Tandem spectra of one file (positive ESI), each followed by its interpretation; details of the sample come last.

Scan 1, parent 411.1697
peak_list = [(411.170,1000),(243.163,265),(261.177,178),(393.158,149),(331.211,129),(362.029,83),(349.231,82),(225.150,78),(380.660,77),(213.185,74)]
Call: Losses from the precursor: H2O to 393.158, SO3 to 331.211. Retention 6.0 min.

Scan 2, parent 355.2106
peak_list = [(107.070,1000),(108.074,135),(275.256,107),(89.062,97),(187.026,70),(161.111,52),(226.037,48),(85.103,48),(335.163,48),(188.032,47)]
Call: Losses from the precursor: SO3 to 275.256. Low-mass fragments fit 107.070 C4H11O3+. Retention 6.0 min.

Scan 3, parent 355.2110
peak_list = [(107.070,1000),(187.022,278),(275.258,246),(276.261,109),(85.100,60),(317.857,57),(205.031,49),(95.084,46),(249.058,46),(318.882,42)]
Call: [M+H]+ of C16H34O6S; probably 2-(2-dodecoxyethoxy)ethyl hydrogen sulfate, CCCCCCCCCCCCOCCOCCOS(=O)(=O)O or a near isomer. This scan alone may not settle the call. (p = 0.71). Retention 6.0 min.
Chance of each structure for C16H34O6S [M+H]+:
  2-(2-dodecoxyethoxy)ethyl hydrogen sulfate, CCCCCCCCCCCCOCCOCCOS(=O)(=O)O 71%
  other 29%
Peak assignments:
  275.258 C16H35O3+ (SO3 lost)
  107.070 C4H11O3+
  95.084 C7H11+
  85.100 C6H13+

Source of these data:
Species: Homo sapiens
Mass spectrometer: maXis
Sample: material: facial skin swab; extract: ethanol-water 1:1; clinical group: healthy; method: C18 reverse phase, ESI positive, maXis
Dataset: Shiseido skin samples
MassIVE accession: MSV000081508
